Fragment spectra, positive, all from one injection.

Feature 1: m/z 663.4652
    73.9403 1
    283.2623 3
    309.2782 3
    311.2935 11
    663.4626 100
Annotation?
Ion C33H68NaO11+, likely [M+Na]+ of C33H68O11; structure open. This ion alone may not settle the call. Observed at 695 s.
Peak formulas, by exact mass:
  663.4626 precursor
  311.2935 C20H39O2+
  309.2782 C20H37O2+
  283.2623 C18H35O2+

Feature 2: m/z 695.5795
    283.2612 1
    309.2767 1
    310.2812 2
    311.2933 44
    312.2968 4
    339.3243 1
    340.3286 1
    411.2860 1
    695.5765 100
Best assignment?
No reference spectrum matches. Candidate ion formulas, none certain: C40H80NaO7+ (score 0.27, explains 67%). Observed at 737 s.

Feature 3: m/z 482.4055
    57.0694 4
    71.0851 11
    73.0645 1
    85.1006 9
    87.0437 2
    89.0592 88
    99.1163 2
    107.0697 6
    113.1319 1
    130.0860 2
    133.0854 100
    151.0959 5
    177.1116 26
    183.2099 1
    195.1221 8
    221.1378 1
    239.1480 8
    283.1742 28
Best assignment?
Ion C25H56NO7+, likely [M+NH4]+ of C25H52O7; structure open. Observed at 660 s.
Chance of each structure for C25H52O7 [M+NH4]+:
  CCCCCCCCCCCCCOCCOCCOCCOCCOCCOCCO: 27%
  CCCCCCCCCCCC(C)OCCOCCOCCOCCOCCOCCO (in silico): 8%
  something else: 65%
Peak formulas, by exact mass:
  283.1742 C12H27O7+
  239.1480 C10H23O6+
  195.1221 C8H19O5+
  151.0959 C6H15O4+
  107.0697 C4H11O3+
  85.1006 C6H13+
  71.0851 C5H11+
  57.0694 C4H9+

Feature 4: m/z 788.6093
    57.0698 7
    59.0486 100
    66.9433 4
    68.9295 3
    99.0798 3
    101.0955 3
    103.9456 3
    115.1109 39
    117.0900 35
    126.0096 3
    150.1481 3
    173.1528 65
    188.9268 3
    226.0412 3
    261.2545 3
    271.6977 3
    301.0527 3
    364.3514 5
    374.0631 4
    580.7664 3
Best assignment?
Ion C40H86NO13+, likely [M+NH4]+ of C40H82O13; structure open. Class: Organooxygen compounds. Observed at 639 s.
Chance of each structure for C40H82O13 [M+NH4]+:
  CCCCOCC(C)OCC(C)OCC(C)OCC(C)OCC(C)OCC(C)OCC(C)OCC(C)OCC(C)OCC(C)OCC(C)OCC(C)O: 40%
  CCCCOC(C)COC(C)COC(C)COC(C)COC(C)COC(C)COC(C)COC(C)COC(C)COC(C)COC(C)COC(C)CO: 26%
  something else: 34%
Peak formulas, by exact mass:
  173.1528 C10H21O2+
  117.0900 C6H13O2+
  115.1109 C7H15O+
  59.0486 C3H7O+
  57.0698 C4H9+

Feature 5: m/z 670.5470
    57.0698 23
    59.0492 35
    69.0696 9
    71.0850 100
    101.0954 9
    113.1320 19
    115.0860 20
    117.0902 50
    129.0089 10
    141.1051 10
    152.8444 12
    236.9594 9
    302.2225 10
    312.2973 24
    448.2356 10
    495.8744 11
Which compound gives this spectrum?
Ion C35H76NO10+, likely [M+NH4]+ of C35H72O10; structure open. Observed at 667 s.
Chance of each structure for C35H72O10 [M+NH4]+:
  CCCCCCCCOCC(C)OCC(C)OCC(C)OCC(C)OCC(C)OCC(C)OCC(C)OCC(C)OCC(C)O (in silico): 13%
  something else: 87%
Peak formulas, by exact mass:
  117.0902 C6H13O2+
  113.1320 C8H17+
  101.0954 C6H13O+
  71.0850 C5H11+
  69.0696 C5H9+
  59.0492 C3H7O+
  57.0698 C4H9+

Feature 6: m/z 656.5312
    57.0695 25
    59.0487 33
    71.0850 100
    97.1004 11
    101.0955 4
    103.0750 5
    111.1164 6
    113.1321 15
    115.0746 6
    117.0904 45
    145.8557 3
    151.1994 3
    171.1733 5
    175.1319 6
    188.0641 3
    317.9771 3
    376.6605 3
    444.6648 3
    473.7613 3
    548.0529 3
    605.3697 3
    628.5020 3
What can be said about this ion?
Ion C34H74NO10+, likely [M+NH4]+ of C34H70O10; structure open. Observed at 653 s.
Peak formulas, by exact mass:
  175.1319 C9H19O3+
  171.1733 C11H23O+
  117.0904 C6H13O2+
  115.0746 C6H11O2+
  113.1321 C8H17+
  111.1164 C8H15+
  103.0750 C5H11O2+
  101.0955 C6H13O+
  97.1004 C7H13+
  71.0850 C5H11+
  59.0487 C3H7O+
  57.0695 C4H9+

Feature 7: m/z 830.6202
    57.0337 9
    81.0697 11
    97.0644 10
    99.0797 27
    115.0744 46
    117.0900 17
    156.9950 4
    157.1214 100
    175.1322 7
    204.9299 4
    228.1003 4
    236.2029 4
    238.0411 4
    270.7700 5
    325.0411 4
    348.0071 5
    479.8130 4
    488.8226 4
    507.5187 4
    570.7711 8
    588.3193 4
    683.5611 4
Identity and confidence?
Tentative composition C42H88NO14+. Observed at 622 s.
Chance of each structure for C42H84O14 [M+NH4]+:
  C=CCOCC(C)OCC(C)OCC(C)OCC(C)OCC(C)OCC(C)OCC(C)OCC(C)OCC(C)OCC(C)OCC(C)OCC(C)OCC(C)O (in silico): 15%
  something else: 85%
Peak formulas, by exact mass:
  228.1003 C14H14NO2+
  175.1322 C9H19O3+
  157.1214 C9H17O2+
  117.0900 C6H13O2+
  115.0744 C6H11O2+
  99.0797 C6H11O+
  97.0644 C6H9O+
  81.0697 C6H9+
  57.0337 C3H5O+

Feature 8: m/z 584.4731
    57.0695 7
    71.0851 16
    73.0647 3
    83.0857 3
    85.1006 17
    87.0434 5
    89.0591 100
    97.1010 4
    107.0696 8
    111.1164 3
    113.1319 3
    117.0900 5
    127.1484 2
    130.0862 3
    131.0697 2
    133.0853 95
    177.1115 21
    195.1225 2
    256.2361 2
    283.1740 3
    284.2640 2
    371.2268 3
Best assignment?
Tentatively CCCCCCCCCCCCCCOCCOCCOCCOCCOCCOCCOCCOCCO or a related isomer (C30H62O9, [M+NH4]+). Observed at 711 s.
Chance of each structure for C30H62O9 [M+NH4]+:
  CCCCCCCCCCCCCCOCCOCCOCCOCCOCCOCCOCCOCCO: 63%
  something else: 37%
Peak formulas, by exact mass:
  177.1115 C8H17O4+
  133.0853 C6H13O3+
  117.0900 C6H13O2+
  107.0696 C4H11O3+
  89.0591 C4H9O2+
  87.0434 C4H7O2+
  85.1006 C6H13+
  71.0851 C5H11+
  57.0695 C4H9+

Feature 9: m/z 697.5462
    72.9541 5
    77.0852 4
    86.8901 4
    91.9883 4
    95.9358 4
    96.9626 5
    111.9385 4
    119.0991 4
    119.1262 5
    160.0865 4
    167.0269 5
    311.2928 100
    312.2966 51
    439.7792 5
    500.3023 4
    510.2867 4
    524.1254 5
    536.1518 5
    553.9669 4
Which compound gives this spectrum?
Tentative composition C37H77O11+. This ion alone may not settle the call. Observed at 662 s.
Peak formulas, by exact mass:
  311.2928 C20H39O2+

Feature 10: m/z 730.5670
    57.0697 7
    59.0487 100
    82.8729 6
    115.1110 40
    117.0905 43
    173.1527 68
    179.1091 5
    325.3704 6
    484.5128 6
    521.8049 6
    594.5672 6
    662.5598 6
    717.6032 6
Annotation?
Ion C37H80NO12+, likely [M+NH4]+ of C37H76O12; structure open. Observed at 627 s.
Chance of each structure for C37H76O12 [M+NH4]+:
  CCCCOCC(C)OCC(C)OCC(C)OCC(C)OCC(C)OCC(C)OCC(C)OCC(C)OCC(C)OCC(C)OCC(C)O: 35%
  CCCCOC(C)COC(C)COC(C)COC(C)COC(C)COC(C)COC(C)COC(C)COC(C)COC(C)COC(C)CO: 20%
  CCCCOCCCOCCCOCCCOCCCOCCCOCCCOCCCOCCCOCCCOCCCOCCCO: 3%
  something else: 42%
Peak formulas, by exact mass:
  173.1527 C10H21O2+
  117.0905 C6H13O2+
  115.1110 C7H15O+
  59.0487 C3H7O+
  57.0697 C4H9+

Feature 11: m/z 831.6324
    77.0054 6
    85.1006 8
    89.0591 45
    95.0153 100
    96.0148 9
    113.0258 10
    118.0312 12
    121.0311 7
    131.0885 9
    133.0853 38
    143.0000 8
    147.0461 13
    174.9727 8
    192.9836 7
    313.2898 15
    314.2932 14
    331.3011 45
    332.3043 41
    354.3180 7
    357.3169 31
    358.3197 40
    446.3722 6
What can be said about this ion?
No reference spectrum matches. No formula scored well. Fragments with one fitting formula: 133.0853 C6H13O3+, 89.0591 C4H9O2+, 85.1006 C6H13+. Commonly read as 133.0853 (polyethylene glycol unit), 89.0591 (polyethylene glycol unit), though other structures fit. Observed at 650 s.

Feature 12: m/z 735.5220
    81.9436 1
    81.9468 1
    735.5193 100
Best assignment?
Tentative composition C37H76NaO12+. This ion alone may not settle the call. Observed at 627 s.

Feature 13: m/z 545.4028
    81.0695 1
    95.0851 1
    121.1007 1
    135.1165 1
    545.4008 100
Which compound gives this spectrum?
Ion C28H58NaO8+, likely [M+Na]+ of C28H58O8; structure open. This ion alone may not settle the call. Observed at 700 s.
Peak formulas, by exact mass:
  545.4008 precursor
  135.1165 C10H15+
  121.1007 C9H13+
  95.0851 C7H11+
  81.0695 C6H9+

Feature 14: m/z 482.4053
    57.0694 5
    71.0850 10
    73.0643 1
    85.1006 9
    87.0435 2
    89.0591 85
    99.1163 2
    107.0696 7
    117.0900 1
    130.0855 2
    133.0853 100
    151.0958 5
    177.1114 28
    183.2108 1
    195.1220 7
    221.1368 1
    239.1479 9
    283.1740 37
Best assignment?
Ion C25H56NO7+, likely [M+NH4]+ of C25H52O7; structure open. Observed at 661 s.
Chance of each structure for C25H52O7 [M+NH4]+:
  CCCCCCCCCCCCCOCCOCCOCCOCCOCCOCCO: 27%
  CCCCCCCCCCCC(C)OCCOCCOCCOCCOCCOCCO (in silico): 8%
  something else: 65%
Peak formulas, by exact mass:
  283.1740 C12H27O7+
  239.1479 C10H23O6+
  195.1220 C8H19O5+
  151.0958 C6H15O4+
  107.0696 C4H11O3+
  85.1006 C6H13+
  71.0850 C5H11+
  57.0694 C4H9+

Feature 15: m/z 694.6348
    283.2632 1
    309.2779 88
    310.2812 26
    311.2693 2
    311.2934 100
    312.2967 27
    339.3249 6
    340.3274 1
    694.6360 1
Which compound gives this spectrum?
Tentative composition C43H84NO5+. Observed at 759 s.
Chance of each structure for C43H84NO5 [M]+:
  CCCCCCCCC=CCCCCCCCC(=O)OCC[N+](C)(CCO)CCOC(=O)CCCCCCCCCCCCCCCCC: 48%
  something else: 52%
Peak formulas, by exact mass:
  694.6360 precursor
  339.3249 C22H43O2+
  311.2934 C20H39O2+
  309.2779 C20H37O2+

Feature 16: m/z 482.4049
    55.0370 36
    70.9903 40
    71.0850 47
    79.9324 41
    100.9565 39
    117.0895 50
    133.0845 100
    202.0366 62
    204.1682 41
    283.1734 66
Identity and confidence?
Ion C25H56NO7+, likely [M+NH4]+ of C25H52O7; structure open. Class: Organooxygen compounds. This scan alone may not settle the call. Observed at 620 s.
Chance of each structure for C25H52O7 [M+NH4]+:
  CCCCCCCCCCCCCOCCOCCOCCOCCOCCOCCO: 22%
  CCCCCCCCCCCC(C)OCCOCCOCCOCCOCCOCCO (in silico): 6%
  something else: 72%
Peak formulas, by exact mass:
  283.1734 C12H27O7+
  117.0895 C6H13O2+
  71.0850 C5H11+

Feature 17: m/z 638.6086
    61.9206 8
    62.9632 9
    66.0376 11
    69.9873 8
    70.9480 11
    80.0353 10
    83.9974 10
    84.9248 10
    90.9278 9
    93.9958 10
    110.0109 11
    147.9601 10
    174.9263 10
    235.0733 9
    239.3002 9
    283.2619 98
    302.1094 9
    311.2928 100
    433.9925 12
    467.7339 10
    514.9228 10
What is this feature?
Tentative composition C40H80NO4+. Observed at 752 s.
Peak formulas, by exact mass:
  311.2928 C20H39O2+
  283.2619 C18H35O2+

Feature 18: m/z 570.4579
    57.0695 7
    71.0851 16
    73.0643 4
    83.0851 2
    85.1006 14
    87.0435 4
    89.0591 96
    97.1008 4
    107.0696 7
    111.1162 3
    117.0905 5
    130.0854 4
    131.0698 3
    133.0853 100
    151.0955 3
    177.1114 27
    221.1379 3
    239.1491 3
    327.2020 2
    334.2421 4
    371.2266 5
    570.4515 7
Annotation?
Tentatively CCCCCCCCCCCCCOCCOCCOCCOCCOCCOCCOCCOCCO or a related isomer (C29H60O9, [M+NH4]+). Observed at 687 s.
Chance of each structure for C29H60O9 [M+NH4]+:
  CCCCCCCCCCCCCOCCOCCOCCOCCOCCOCCOCCOCCO: 32%
  CC(C)CCCCCCCCCCOCCOCCOCCOCCOCCOCCOCCOCCO: 10%
  something else: 58%
Peak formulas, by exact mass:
  570.4515 precursor
  371.2266 C16H35O9+
  177.1114 C8H17O4+
  133.0853 C6H13O3+
  117.0905 C6H13O2+
  107.0696 C4H11O3+
  89.0591 C4H9O2+
  87.0435 C4H7O2+
  85.1006 C6H13+
  71.0851 C5H11+
  57.0695 C4H9+

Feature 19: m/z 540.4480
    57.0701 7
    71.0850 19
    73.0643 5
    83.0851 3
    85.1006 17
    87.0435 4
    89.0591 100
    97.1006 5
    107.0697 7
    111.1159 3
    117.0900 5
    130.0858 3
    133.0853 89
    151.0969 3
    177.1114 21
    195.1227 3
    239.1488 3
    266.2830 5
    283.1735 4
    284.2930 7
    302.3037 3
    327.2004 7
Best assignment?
Tentatively CCCCCCCCCCCCCCOCCOCCOCCOCCOCCOCCOCCO or a related isomer (C28H58O8, [M+NH4]+). Class: Organooxygen compounds. Observed at 713 s.
Chance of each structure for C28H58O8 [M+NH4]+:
  CCCCCCCCCCCCCCOCCOCCOCCOCCOCCOCCOCCO: 33%
  something else: 67%
Peak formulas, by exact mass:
  327.2004 C14H31O8+
  284.2930 C18H38NO+
  266.2830 C18H36N+
  117.0900 C6H13O2+
  107.0697 C4H11O3+
  97.1006 C7H13+
  87.0435 C4H7O2+
  85.1006 C6H13+
  73.0643 C4H9O+
  71.0850 C5H11+
  57.0701 C4H9+

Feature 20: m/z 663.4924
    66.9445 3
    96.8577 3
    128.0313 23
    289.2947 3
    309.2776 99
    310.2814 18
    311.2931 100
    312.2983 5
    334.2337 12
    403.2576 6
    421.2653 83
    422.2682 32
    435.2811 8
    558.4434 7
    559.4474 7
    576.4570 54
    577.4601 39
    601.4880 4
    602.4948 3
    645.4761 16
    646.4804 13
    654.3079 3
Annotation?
Ion C36H68N2NaO7+, likely [M+Na]+ of C36H68N2O7; structure open. Class: Carboxylic acids and derivatives. Observed at 748 s.
Chance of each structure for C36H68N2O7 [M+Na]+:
  CC(C)CCCCCCCCCCCC(=O)OC(CCCCCCCCCCC(C)C)CC(=O)NCC(=O)NC(CO)C(=O)O: 15%
  CC(C)CCCCCCCCCCCC(CC(=O)NCC(=O)NC(CO)C(=O)O)OC(=O)CCCCCCCCCCC(C)C (in silico): 6%
  Topostin D (D640), CCCCCCCCCCCCCC(CC(=O)NCC(=O)NC(CO)C(=O)O)OC(=O)CCCCCCCCCCCC(C)C: 5%
  NAGlySer 15:0/16:0, CCCCCCCCCCCCCCC(=O)OC(CCCCCCCC)CCCCCCC(=O)NCC(=O)NC(CO)C(=O)O: 5%
  CCCCCCCCCCCCCC(=O)OC(CCCCCCCC)CCCCCCCC(=O)NCC(=O)NC(CO)C(=O)O: 4%
  something else: 65%
Peak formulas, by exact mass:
  601.4880 C35H66N2NaO4+ (loss of CH2O3)
  576.4570 C33H63NNaO5+ (loss of C3H5NO2)
  435.2811 C22H40N2NaO5+
  421.2653 C21H38N2NaO5+
  334.2337 C18H33NNaO3+
  311.2931 C20H39O2+
  309.2776 C20H37O2+
  128.0313 C3H7NNaO3+

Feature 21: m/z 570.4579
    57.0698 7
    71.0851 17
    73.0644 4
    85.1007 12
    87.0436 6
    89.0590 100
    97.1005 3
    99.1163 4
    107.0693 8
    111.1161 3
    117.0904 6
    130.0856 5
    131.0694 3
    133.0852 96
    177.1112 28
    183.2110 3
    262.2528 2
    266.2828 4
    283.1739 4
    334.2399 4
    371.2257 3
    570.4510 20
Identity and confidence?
Tentatively CCCCCCCCCCCCCOCCOCCOCCOCCOCCOCCOCCOCCO or a related isomer (C29H60O9, [M+NH4]+). Observed at 689 s.
Chance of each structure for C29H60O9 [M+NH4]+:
  CCCCCCCCCCCCCOCCOCCOCCOCCOCCOCCOCCOCCO: 32%
  CC(C)CCCCCCCCCCOCCOCCOCCOCCOCCOCCOCCOCCO: 10%
  something else: 58%
Peak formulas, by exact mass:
  570.4510 precursor
  177.1112 C8H17O4+
  133.0852 C6H13O3+
  117.0904 C6H13O2+
  107.0693 C4H11O3+
  89.0590 C4H9O2+
  87.0436 C4H7O2+
  85.1007 C6H13+
  71.0851 C5H11+
  57.0698 C4H9+

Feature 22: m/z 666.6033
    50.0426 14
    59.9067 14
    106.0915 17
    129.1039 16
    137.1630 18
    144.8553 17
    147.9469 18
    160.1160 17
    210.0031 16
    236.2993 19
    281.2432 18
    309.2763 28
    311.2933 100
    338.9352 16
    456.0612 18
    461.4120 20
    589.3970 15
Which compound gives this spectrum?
Tentative composition C41H80NO5+. Observed at 742 s.

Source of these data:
Source given for the study: environmental samples
MS platform: LTQ Orbitrap Elite
Sample: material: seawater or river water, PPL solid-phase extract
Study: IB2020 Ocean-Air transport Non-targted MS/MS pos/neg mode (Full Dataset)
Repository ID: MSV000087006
